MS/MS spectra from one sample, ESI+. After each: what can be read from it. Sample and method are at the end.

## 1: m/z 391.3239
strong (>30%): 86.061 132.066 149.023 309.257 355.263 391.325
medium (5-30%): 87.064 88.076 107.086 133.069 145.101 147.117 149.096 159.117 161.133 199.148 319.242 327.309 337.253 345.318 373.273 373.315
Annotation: Best ion formula, uncertain: C21H44NO5+. The selected precursor is its M+1 isotope peak. Retention time: 5.6 min.

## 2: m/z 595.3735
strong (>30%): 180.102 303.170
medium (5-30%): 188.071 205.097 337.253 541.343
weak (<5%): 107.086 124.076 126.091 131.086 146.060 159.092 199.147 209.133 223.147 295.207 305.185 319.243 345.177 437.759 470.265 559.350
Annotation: Likely Trp-CA, CC(CCC(=O)NC(Cc1c[nH]c2ccccc12)C(=O)O)C1CCC2C3C(O)CC4CC(O)CCC4(C)C3CC(O)C12C or a close isomer (C35H50N2O6, [M+H]+). Class: Steroids and steroid derivatives. Retention time: 5.4 min.
Chance of each structure for C35H50N2O6 [M+H]+: Trp-CA, CC(CCC(=O)NC(Cc1c[nH]c2ccccc12)C(=O)O)C1CCC2C3C(O)CC4CC(O)CCC4(C)C3CC(O)C12C (0.21); other (0.79)
Annotated peaks: 541.343: C35H45N2O3+ loss of 3 H2O; 337.253: C24H33O+; 319.243: C24H31+; 303.170: C17H23N2O3+; 205.097: C11H13N2O2+; 188.071: C11H10NO2+; 180.102: C10H14NO2+; 159.092: C10H11N2+; 124.076: C7H10NO+

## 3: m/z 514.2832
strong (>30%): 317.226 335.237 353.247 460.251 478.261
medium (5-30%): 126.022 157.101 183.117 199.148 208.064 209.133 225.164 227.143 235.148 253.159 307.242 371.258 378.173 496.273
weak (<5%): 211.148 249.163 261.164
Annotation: [M+H]+ of C26H43NO7S; best candidate, uncertain: 7-oxo-taurodeoxycholate, CC(CCC(=O)NCCS(=O)(=O)O)C1CCC2C3C(=O)CC4CC(O)CCC4(C)C3CC(O)C12C. Class: Steroids and steroid derivatives. Retention time: 4.7 min.
Chance of each structure for C26H43NO7S [M+H]+: 7-oxo-taurodeoxycholate, CC(CCC(=O)NCCS(=O)(=O)O)C1CCC2C3C(=O)CC4CC(O)CCC4(C)C3CC(O)C12C (0.53); other (0.47)
Annotated peaks: 496.273: C26H42NO6S+ loss of H2O; 478.261: C26H40NO5S+ loss of 2 H2O; 460.251: C26H38NO4S+ loss of 3 H2O; 371.258: C24H35O3+ loss of C2H9NO4S; 353.247: C24H33O2+ loss of C2H11NO5S; 335.237: C24H31O+ loss of C2H13NO6S; 317.226: C24H29+ loss of C2H15NO7S; 307.242: C23H31+; 261.164: C20H21+; 253.159: C18H21O+; 249.163: C19H21+; 235.148: C18H19+; 227.143: C16H19O+; 225.164: C17H21+; 211.148: C16H19+; 209.133: C16H17+; 208.064: C7H14NO4S+; 199.148: C15H19+; 183.117: C14H15+; 157.101: C12H13+; 126.022: C2H8NO3S+

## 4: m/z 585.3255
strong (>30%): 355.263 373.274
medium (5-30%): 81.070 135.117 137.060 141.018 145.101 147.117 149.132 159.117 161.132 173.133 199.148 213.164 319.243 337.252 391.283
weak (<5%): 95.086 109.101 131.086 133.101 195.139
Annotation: Likely formula C30H48O11 ([M+H]+, ion C30H49O11+). Class: Steroids and steroid derivatives. Retention time: 4.6 min.
Chance of each structure for C30H48O11 [M+H]+: hyocholate 6-O-(beta-glucuronate), CC(CCC(=O)O)C1CCC2C3C(O)C(OC4OC(C(=O)O)C(O)C(O)C4O)C4CC(O)CCC4(C)C3CCC12C (0.08); CC(CCC(=O)O)C1CCC2C3C(OC4OC(C(=O)O)C(O)C(O)C4O)C(O)C4CC(O)CCC4(C)C3CCC12C (0.06); other (0.86)
Annotated peaks: 373.274: C24H37O3+; 355.263: C24H35O2+; 319.243: C24H31+; 213.164: C16H21+; 199.148: C15H19+; 195.139: C12H19O2+; 173.133: C13H17+; 161.132: C12H17+; 159.117: C12H15+; 149.132: C11H17+; 147.117: C11H15+; 145.101: C11H13+; 141.018: C6H5O4+; 137.060: C8H9O2+; 135.117: C10H15+; 133.101: C10H13+; 131.086: C10H11+; 109.101: C8H13+; 95.086: C7H11+; 81.070: C6H9+

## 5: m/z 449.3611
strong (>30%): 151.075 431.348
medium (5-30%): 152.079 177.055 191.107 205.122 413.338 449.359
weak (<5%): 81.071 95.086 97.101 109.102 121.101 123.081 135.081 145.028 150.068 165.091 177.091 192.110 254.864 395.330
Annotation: Best ion formula, uncertain: C28H49O4+. Retention time: 7.1 min.
Annotated peaks: 449.359: C28H49O4+ precursor; 205.122: C13H17O2+; 191.107: C12H15O2+; 177.055: C10H9O3+; 151.075: C9H11O2+; 145.028: C9H5O2+

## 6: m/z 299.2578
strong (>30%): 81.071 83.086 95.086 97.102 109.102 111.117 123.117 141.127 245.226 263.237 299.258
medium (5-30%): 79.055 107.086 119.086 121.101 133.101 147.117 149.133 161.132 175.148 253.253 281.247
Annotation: Likely formula C18H34O3 ([M+H]+, ion C18H35O3+). Retention time: 6.8 min.
Chance of each structure for C18H34O3 [M+H]+: FA 18:1+1O, CCCCCCCCC1OC1CCCCCCCC(=O)O (0.26); 10-Oxooctadecanoic acid, CCCCCCCCC(=O)CCCCCCCCC(=O)O (0.05); 12-Oxooctadecanoic acid, CCCCCCC(=O)CCCCCCCCCCC(=O)O (0.04); other (0.65)
Annotated peaks: 299.258: C18H35O3+ precursor; 281.247: C18H33O2+ loss of H2O; 263.237: C18H31O+ loss of 2 H2O; 253.253: C17H33O+ loss of CH2O2; 245.226: C18H29+ loss of 3 H2O; 161.132: C12H17+ loss of C6H18O3; 149.133: C11H17+ loss of C7H18O3; 147.117: C11H15+ loss of C7H20O3; 141.127: C9H17O+ loss of C9H18O2; 133.101: C10H13+ loss of C8H22O3; 123.117: C9H15+ loss of C9H20O3; 121.101: C9H13+ loss of C9H22O3; 119.086: C9H11+ loss of C9H24O3; 111.117: C8H15+ loss of C10H20O3; 109.102: C8H13+ loss of C10H22O3; 107.086: C8H11+ loss of C10H24O3; 97.102: C7H13+; 95.086: C7H11+; 83.086: C6H11+; 81.071: C6H9+; 79.055: C6H7+

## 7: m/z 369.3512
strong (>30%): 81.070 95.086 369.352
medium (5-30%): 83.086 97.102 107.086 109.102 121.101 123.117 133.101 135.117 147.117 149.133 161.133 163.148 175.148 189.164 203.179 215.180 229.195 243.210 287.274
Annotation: Tentatively 5-beta-cholestan-3-beta,6-beta-diol, CC(C)CCCC(C)C1CCC2C3CC(O)C4CC(O)CCC4(C)C3CCC12C or a related isomer (C27H48O2, [M+H-2H2O]+). Class: Steroids and steroid derivatives. Retention time: 6.8 min.
Chance of each structure: Cholesterol, CC(C)CCCC(C)C1CCC2C3CC=C4CC(O)CCC4(C)C3CCC12C as [M+H-H2O]+ (0.30); 5-beta-cholestan-3-beta,6-beta-diol, CC(C)CCCC(C)C1CCC2C3CC(O)C4CC(O)CCC4(C)C3CCC12C as [M+H-2H2O]+ (0.05); other (0.65)
Annotated peaks: 369.352: C27H45+ precursor; 287.274: C21H35+ loss of C6H10; 243.210: C18H27+ loss of C9H18; 229.195: C17H25+ loss of C10H20; 215.180: C16H23+ loss of C11H22; 203.179: C15H23+ loss of C12H22; 189.164: C14H21+ loss of C13H24; 175.148: C13H19+ loss of C14H26; 163.148: C12H19+; 161.133: C12H17+; 149.133: C11H17+; 147.117: C11H15+; 135.117: C10H15+; 133.101: C10H13+; 123.117: C9H15+; 121.101: C9H13+; 109.102: C8H13+; 107.086: C8H11+; 97.102: C7H13+; 95.086: C7H11+; 83.086: C6H11+; 81.070: C6H9+

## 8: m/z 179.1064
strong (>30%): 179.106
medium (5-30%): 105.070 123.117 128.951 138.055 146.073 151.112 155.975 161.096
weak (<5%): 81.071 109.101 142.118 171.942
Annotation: Likely formula C11H14O2 ([M+H]+, ion C11H15O2+). Retention time: 8.1 min.
Chance of each structure for C11H14O2 [M+H]+: CC12CCC(=O)C=C1CCCC2=O (0.13); 7a-ethyl-2,3,6,7-tetrahydroindene-1,5-dione, CCC12CCC(=O)C=C1CCC2=O (0.03); other (0.84)
Annotated peaks: 179.106: C11H15O2+ precursor; 161.096: C11H13O+ loss of H2O; 151.112: C10H15O+ loss of CO; 146.073: C10H10O+•; 123.117: C9H15+ loss of C2O2; 109.101: C8H13+ loss of C3H2O2; 105.070: C8H9+ loss of C3H6O2; 81.071: C6H9+ loss of C5H6O2

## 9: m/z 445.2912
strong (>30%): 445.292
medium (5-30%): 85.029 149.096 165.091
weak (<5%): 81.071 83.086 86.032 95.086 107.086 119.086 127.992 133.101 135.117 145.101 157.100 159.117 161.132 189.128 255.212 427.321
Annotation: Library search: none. Formula candidates: C25H42NaO5+ 0.10. By mass alone: 165.091 C10H13O2+, 161.132 C12H17+, 159.117 C12H15+, 149.096 C10H13O+, 135.117 C10H15+, 133.101 C10H13+, 119.086 C9H11+, 107.086 C8H11+, 95.086 C7H11+, 85.029 C4H5O2+. Retention time: 5.7 min.

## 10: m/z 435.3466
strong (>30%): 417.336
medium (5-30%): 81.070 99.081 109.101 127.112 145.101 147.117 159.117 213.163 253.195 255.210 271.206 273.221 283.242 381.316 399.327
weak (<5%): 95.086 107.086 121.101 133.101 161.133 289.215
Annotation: Likely formula C27H46O4 ([M+H]+, ion C27H47O4+). Class: Steroids and steroid derivatives. Retention time: 4.4 min.
Annotated peaks: 417.336: C27H45O3+ loss of H2O; 399.327: C27H43O2+ loss of 2 H2O; 381.316: C27H41O+ loss of 3 H2O; 273.221: C19H29O+ loss of C8H18O3; 213.163: C16H21+; 159.117: C12H15+; 147.117: C11H15+; 145.101: C11H13+; 133.101: C10H13+; 127.112: C8H15O+; 121.101: C9H13+; 109.101: C8H13+; 107.086: C8H11+; 99.081: C6H11O+; 95.086: C7H11+; 81.070: C6H9+

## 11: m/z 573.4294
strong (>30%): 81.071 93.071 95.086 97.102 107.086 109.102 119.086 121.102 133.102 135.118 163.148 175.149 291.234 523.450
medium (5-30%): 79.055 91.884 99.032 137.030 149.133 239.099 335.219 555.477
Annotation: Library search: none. No formula scored well. By mass alone: 163.148 C12H19+, 149.133 C11H17+, 133.102 C10H13+, 119.086 C9H11+, 109.102 C8H13+, 107.086 C8H11+. Retention time: 9.4 min.

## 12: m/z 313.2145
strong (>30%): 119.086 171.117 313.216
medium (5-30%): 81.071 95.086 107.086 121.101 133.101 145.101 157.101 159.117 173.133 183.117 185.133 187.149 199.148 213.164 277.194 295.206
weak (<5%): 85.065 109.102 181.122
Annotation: Best ion formula, uncertain: C21H29O2+. Retention time: 4.8 min.
Annotated peaks: 313.216: C21H29O2+ precursor; 295.206: C21H27O+ loss of H2O; 213.164: C16H21+ loss of C5H8O2; 199.148: C15H19+ loss of C6H10O2; 187.149: C14H19+ loss of C7H10O2; 185.133: C14H17+ loss of C7H12O2; 183.117: C14H15+ loss of C7H14O2; 181.122: C11H17O2+ loss of C10H12; 173.133: C13H17+ loss of C8H12O2; 171.117: C13H15+ loss of C8H14O2; 159.117: C12H15+ loss of C9H14O2; 157.101: C12H13+ loss of C9H16O2; 145.101: C11H13+ loss of C10H16O2; 133.101: C10H13+ loss of C11H16O2; 121.101: C9H13+ loss of C12H16O2; 119.086: C9H11+ loss of C12H18O2; 109.102: C8H13+; 107.086: C8H11+; 95.086: C7H11+; 85.065: C5H9O+; 81.071: C6H9+

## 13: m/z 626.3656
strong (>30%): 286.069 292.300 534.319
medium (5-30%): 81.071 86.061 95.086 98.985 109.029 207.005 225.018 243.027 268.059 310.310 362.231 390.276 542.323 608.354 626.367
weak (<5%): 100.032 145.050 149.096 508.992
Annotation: Best ion formula, uncertain: C29H57NO11P+. Retention time: 6.1 min.
Annotated peaks: 626.367: C29H57NO11P+ precursor; 542.323: C28H49NO7P+ loss of CH8O4; 534.319: C26H49NO8P+ loss of C3H8O3; 310.310: C20H40NO+; 292.300: C20H38N+; 286.069: C8H17NO8P+; 243.027: C6H12O8P+; 207.005: C6H8O6P+; 149.096: C10H13O+; 145.050: C6H9O4+; 109.029: C6H5O2+; 98.985: H4O4P+; 95.086: C7H11+; 86.061: C4H8NO+; 81.071: C6H9+

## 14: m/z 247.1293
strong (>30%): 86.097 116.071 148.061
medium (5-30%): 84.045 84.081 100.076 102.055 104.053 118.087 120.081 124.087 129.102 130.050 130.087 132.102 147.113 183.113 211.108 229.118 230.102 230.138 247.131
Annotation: Tentatively aspartylleucine, CC(C)CC(NC(=O)C(N)CC(=O)O)C(=O)O or a related isomer (C10H18N2O5, [M+H]+). This scan alone may not settle the call. Retention time: 0.3 min.
Chance of each structure for C10H18N2O5 [M+H]+: aspartylleucine, CC(C)CC(NC(=O)C(N)CC(=O)O)C(=O)O (0.21); Asp-Ile, CCC(C)C(NC(=O)C(N)CC(=O)O)C(=O)O (0.11); Leu-Asp, CC(C)CC(N)C(=O)NC(CC(=O)O)C(=O)O (0.03); other (0.65)
Annotated peaks: 247.131: C10H19N2O5+ precursor; 230.102: C10H16NO5+ loss of NH3; 229.118: C10H17N2O4+ loss of H2O; 211.108: C10H15N2O3+ loss of 2 H2O; 183.113: C9H15N2O2+ loss of CH2O2 + H2O; 148.061: C5H10NO4+ loss of C5H9NO; 147.113: C6H15N2O2+ loss of C4H4O3; 132.102: C6H14NO2+ loss of C4H5NO3; 130.087: C6H12NO2+ loss of C4H7NO3; 130.050: C5H8NO3+ loss of C5H11NO2; 129.102: C6H13N2O+ loss of C4H6O4; 120.081: C8H10N+ loss of C2H9NO5; 118.087: C5H12NO2+ loss of C5H7NO3; 116.071: C5H10NO2+ loss of C5H9NO3; 102.055: C4H8NO2+ loss of C6H11NO3; 100.076: C5H10NO+ loss of C5H9NO4; 86.097: C5H12N+ loss of C5H7NO5; 84.081: C5H10N+ loss of C5H9NO5; 84.045: C4H6NO+ loss of C6H13NO4

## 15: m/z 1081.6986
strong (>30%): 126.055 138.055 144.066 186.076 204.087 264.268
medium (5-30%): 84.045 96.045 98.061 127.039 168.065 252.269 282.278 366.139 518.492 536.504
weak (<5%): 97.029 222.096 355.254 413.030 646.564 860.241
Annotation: Likely formula C54H100N2O19 ([M+H]+, ion C54H101N2O19+). Class: Sphingolipids. Retention time: 8.0 min.
Chance of each structure for C54H100N2O19 [M+H]+: CCCCCCCCCCCCCC=CC(O)C(COC1OC(CO)C(OC2OC(CO)C(OC3OC(CO)C(O)C(O)C3NC(C)=O)C(O)C2O)C(O)C1O)NC(=O)C(O)CCCCCCCCCCCCCC (in silico) (0.09); GA2 t18:0/16:1, CCCCCCC=CCCCCCCCC(=O)NC(COC1OC(CO)C(OC2OC(CO)C(OC3OC(CO)C(O)C(O)C3NC(C)=O)C(O)C2O)C(O)C1O)C(O)C(O)CCCCCCCCCCCCCC (0.05); other (0.86)
Annotated peaks: 518.492: C34H64NO2+; 366.139: C14H24NO10+; 264.268: C18H34N+; 252.269: C17H34N+; 204.087: C8H14NO5+; 186.076: C8H12NO4+; 168.065: C8H10NO3+; 144.066: C6H10NO3+; 138.055: C7H8NO2+; 127.039: C6H7O3+; 126.055: C6H8NO2+; 98.061: C5H8NO+; 96.045: C5H6NO+; 84.045: C4H6NO+

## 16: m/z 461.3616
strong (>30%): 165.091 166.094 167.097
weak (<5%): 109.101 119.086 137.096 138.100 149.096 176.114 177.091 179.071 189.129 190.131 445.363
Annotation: Best ion formula, uncertain: C29H49O4+. This ion alone may not settle the call. Some main peaks are unassigned, so the spectrum may be mixed. Retention time: 7.9 min.

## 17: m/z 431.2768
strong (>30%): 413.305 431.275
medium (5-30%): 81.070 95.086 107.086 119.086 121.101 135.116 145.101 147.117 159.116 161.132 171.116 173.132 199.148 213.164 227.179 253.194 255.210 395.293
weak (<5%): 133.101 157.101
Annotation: Best ion formula, uncertain: C24H40NaO5+. Retention time: 5.3 min.

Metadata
Organism: Mus musculus
Acquired on: Q Exactive
Treatment: iron-deficient diet
Material: feces
Extract: methanol-water (4:1)
Method: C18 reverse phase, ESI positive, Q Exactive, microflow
Time: day 54
Health: healthy
Title: 09182020 Mouse diet study microflow
